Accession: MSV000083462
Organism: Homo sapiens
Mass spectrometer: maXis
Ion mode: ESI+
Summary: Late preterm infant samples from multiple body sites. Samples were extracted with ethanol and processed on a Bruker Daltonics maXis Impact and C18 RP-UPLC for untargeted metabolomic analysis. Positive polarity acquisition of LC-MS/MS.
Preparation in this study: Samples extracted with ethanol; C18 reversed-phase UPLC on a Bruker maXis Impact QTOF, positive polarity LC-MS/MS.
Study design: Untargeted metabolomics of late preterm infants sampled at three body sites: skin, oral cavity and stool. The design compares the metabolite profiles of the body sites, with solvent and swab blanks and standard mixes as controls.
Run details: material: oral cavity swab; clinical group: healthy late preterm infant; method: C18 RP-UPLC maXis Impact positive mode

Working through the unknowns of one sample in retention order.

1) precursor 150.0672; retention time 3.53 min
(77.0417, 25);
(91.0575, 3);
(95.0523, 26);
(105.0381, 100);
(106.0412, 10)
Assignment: Ion C7H8N3O+, likely [M+H]+ of C7H7N3O; structure open. Some main peaks are unassigned, so the spectrum may be mixed.

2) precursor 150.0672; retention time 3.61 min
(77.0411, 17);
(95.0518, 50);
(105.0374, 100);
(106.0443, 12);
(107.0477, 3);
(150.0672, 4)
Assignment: Ion C7H8N3O+, likely [M+H]+ of C7H7N3O; structure open. Some main peaks are unassigned, so the spectrum may be mixed.

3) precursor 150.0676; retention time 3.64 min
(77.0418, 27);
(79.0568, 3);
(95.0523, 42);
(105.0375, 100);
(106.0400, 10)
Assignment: Ion C7H8N3O+, likely [M+H]+ of C7H7N3O; structure open. Some main peaks are unassigned, so the spectrum may be mixed.

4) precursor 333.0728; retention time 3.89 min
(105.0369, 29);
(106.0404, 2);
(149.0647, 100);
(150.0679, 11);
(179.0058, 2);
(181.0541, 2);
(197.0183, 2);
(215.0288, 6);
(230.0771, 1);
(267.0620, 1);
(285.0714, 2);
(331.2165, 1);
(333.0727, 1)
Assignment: Tentative formulas, best first: C16H17N2O2S2+ 0.25. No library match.

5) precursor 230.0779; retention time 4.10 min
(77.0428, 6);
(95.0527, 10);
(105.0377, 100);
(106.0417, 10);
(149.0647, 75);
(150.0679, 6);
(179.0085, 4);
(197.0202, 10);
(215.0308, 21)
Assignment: Tentative formulas, best first: C11H11F3NO+ 0.09. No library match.

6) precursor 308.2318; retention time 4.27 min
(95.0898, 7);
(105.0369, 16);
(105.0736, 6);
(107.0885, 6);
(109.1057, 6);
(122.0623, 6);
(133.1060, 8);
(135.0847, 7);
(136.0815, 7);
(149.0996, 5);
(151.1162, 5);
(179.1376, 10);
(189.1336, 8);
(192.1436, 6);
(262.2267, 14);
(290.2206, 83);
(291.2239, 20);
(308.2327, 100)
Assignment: Precursor loses H2O to 290.2206, CH2O2 to 262.2267. Tentative formulas, best first: C17H30N3O2+ 0.40. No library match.

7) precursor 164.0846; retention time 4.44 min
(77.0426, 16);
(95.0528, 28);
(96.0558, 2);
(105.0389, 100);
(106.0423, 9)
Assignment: Tentative formulas, best first: C5H14N3OS+ 0.28. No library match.

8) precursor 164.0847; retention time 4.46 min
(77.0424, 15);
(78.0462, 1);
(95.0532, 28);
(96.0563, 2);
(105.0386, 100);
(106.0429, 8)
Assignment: Tentative formulas, best first: C5H14N3OS+ 0.40. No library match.
